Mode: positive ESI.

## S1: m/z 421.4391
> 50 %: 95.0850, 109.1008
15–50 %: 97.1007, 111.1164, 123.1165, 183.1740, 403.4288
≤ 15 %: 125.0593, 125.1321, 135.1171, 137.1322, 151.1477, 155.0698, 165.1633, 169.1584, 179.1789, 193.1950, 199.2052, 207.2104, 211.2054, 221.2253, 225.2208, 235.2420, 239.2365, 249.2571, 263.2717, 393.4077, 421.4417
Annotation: Likely formula C29H56O ([M+H]+, ion C29H57O+). tR 17.4 min.
Fragment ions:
- 421.4417 = C29H57O+ (precursor)
- 403.4288 = C29H55+
- 235.2420 = C17H31+
- 211.2054 = C14H27O+
- 207.2104 = C15H27+
- 183.1740 = C12H23O+
- 169.1584 = C11H21O+
- 165.1633 = C12H21+
- 151.1477 = C11H19+
- 137.1322 = C10H17+
- 125.1321 = C9H17+
- 123.1165 = C9H15+
- 111.1164 = C8H15+
- 109.1008 = C8H13+
- 97.1007 = C7H13+
- 95.0850 = C7H11+
Ranked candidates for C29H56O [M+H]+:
- nonacos-10-en-2-one, CCCCCCCCCCCCCCCCCCC=CCCCCCCCC(C)=O 0.18
- not listed 0.82

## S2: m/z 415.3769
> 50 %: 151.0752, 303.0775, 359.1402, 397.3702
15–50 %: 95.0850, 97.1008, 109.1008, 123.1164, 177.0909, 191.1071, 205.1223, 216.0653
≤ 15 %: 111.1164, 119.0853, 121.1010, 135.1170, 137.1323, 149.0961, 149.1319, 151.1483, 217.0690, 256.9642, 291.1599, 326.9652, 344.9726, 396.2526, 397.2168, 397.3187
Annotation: Likely formula C25H50O4 ([M+H]+, ion C25H51O4+). tR 17.3 min.

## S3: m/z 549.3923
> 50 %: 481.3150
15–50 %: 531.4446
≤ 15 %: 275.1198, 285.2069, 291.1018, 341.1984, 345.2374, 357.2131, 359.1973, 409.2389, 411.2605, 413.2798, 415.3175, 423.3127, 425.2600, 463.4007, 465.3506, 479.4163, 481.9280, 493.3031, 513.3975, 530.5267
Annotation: Tentative composition C36H53O4+. A better scan would help confirm this. Much of the strong signal is not assigned to this ion. tR 17.4 min.

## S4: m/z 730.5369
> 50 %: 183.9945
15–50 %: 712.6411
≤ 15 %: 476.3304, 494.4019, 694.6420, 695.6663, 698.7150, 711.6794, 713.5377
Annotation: A weak lead: PC 32:2, C40H77NO8P, [M]+. A better scan would help confirm this. tR 16.9 min.

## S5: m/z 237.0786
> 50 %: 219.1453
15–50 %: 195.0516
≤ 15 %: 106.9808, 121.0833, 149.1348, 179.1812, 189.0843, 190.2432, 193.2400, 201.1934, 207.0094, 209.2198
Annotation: Tentative composition C12H14ClN2O+. A better scan would help confirm this. Much of the strong signal is not assigned to this ion. tR 17.1 min.

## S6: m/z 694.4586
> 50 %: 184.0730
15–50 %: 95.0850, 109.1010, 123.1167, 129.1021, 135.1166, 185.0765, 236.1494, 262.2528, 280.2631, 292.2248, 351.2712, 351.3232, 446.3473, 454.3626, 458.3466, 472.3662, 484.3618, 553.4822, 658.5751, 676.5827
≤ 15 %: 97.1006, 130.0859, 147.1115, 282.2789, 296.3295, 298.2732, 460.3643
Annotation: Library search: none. Formula: undetermined. Small ions: 135.1166 C10H15+, 130.0859 C6H12NO2+, 129.1021 C6H13N2O+, 123.1167 C9H15+, 109.1010 C8H13+, 97.1006 C7H13+, 95.0850 C7H11+. tR 17.3 min.

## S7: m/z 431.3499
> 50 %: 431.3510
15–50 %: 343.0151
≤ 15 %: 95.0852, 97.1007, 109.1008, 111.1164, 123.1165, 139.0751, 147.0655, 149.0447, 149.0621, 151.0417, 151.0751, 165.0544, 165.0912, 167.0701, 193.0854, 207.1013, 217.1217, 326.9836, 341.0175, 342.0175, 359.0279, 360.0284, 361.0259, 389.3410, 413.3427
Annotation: Tentative composition C28H47O3+. The call may need more than this one scan. tR 16.8 min.

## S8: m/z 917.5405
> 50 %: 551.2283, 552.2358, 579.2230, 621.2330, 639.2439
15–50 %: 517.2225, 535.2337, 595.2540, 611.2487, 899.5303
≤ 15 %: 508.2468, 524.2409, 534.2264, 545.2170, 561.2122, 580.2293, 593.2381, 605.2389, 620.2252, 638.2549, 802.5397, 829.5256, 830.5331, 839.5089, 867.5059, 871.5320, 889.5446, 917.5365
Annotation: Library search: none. Formula: undetermined. Neutral losses: H2O to 899.5303, CO to 889.5446. tR 17.3 min.

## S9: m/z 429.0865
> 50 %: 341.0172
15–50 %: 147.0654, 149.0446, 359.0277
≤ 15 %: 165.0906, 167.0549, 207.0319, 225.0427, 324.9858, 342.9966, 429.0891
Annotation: Reads as siloxane background ion. tR 16.8 min.

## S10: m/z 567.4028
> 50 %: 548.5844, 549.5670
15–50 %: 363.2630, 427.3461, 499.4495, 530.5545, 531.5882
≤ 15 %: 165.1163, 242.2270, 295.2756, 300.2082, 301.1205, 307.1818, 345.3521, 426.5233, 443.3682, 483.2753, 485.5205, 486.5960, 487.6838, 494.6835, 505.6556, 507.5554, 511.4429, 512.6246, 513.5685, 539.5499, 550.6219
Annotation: Ion formula C36H55O5+; adduct and structure open. A better scan would help confirm this. Much of the strong signal is not assigned to this ion. tR 16.9 min.

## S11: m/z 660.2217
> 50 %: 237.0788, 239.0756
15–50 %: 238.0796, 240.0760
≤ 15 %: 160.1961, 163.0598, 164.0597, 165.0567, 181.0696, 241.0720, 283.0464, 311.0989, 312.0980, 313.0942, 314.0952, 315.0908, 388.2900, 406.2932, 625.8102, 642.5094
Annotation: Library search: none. Formula: undetermined. Small ions: 163.0598 C6H11O5+. tR 17.1 min.

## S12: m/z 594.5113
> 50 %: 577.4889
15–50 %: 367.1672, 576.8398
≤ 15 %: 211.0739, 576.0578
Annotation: Reads as inorganic or metal-containing ion. A better scan would help confirm this. tR 17.4 min.

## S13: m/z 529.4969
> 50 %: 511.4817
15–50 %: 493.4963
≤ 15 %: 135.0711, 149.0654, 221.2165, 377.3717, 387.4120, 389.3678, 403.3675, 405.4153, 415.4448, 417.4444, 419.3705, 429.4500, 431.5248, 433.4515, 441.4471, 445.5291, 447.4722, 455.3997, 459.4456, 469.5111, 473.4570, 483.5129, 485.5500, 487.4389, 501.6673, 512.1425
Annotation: Tentative composition C36H65O2+. A better scan would help confirm this. tR 16.9 min.

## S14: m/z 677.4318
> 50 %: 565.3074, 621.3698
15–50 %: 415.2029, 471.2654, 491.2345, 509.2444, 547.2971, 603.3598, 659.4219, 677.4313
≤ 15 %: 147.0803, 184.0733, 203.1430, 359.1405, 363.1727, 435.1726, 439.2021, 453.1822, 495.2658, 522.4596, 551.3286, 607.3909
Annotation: Tentative composition C42H62O5P+. tR 17.3 min.
Fragment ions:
- 677.4313 = C42H62O5P+ (precursor)
- 659.4219 = C42H60O4P+
- 621.3698 = C38H54O5P+
- 603.3598 = C38H52O4P+
- 565.3074 = C34H46O5P+
- 551.3286 = C34H48O4P+
- 547.2971 = C34H44O4P+
- 509.2444 = C30H38O5P+
- 495.2658 = C30H40O4P+
- 491.2345 = C30H36O4P+
- 471.2654 = C28H40O4P+
- 453.1822 = C26H30O5P+
- 415.2029 = C24H32O4P+
- 359.1405 = C20H24O4P+
- 203.1430 = C14H19O+
- 147.0803 = C10H11O+

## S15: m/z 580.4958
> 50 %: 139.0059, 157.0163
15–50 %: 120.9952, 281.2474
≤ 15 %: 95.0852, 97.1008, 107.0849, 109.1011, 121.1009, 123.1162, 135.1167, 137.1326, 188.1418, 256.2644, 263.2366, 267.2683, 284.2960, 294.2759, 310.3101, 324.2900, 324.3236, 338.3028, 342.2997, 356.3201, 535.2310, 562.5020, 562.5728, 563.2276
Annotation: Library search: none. Formula: undetermined. Small ions: 109.1011 C8H13+, 95.0852 C7H11+. tR 16.8 min.

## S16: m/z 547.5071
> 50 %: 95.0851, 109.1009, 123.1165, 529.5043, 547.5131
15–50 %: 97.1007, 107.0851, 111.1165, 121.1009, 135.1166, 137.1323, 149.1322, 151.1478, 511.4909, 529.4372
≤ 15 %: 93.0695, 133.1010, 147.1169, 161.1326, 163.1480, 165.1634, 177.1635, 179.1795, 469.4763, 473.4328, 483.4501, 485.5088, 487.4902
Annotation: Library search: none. Formula: undetermined. Small ions: 165.1634 C12H21+, 163.1480 C12H19+, 161.1326 C12H17+, 151.1478 C11H19+, 149.1322 C11H17+, 147.1169 C11H15+, 137.1323 C10H17+, 135.1166 C10H15+, 133.1010 C10H13+, 123.1165 C9H15+, 121.1009 C9H13+, 111.1165 C8H15+, 109.1009 C8H13+, 107.0851 C8H11+, 97.1007 C7H13+, 95.0851 C7H11+, 93.0695 C7H9+. tR 16.9 min.

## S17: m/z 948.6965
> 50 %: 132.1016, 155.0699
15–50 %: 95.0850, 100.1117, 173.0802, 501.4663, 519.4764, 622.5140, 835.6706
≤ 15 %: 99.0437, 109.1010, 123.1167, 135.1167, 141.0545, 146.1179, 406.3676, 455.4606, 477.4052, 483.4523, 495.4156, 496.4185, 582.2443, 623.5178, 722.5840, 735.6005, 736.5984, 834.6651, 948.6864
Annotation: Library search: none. Formula: undetermined. Small ions: 155.0699 C8H11O3+, 141.0545 C7H9O3+, 135.1167 C10H15+, 132.1016 C6H14NO2+, 123.1167 C9H15+, 109.1010 C8H13+, 100.1117 C6H14N+, 99.0437 C5H7O2+, 95.0850 C7H11+. tR 16.9 min.

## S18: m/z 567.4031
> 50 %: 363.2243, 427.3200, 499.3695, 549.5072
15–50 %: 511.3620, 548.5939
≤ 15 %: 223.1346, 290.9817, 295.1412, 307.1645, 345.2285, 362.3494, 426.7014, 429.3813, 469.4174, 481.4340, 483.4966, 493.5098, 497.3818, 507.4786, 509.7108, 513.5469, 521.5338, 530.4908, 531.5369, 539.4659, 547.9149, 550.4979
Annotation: Ion formula C36H55O5+; adduct and structure open. A better scan would help confirm this. tR 17.2 min.

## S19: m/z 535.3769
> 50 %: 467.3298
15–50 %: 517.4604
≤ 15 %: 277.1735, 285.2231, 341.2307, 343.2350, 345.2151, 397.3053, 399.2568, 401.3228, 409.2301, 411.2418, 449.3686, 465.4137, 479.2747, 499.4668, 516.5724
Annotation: Tentative composition C35H51O4+. Likely class: Prenol lipids. A better scan would help confirm this. tR 17.0 min.
Fragment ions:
- 467.3298 = C34H43O+

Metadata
Source given for the study: soil microbial community
MS platform: LTQ Orbitrap Velos Pro
Treatment: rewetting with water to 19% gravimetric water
Material: arid grassland soil
Time: 10 min after wet-up
Method: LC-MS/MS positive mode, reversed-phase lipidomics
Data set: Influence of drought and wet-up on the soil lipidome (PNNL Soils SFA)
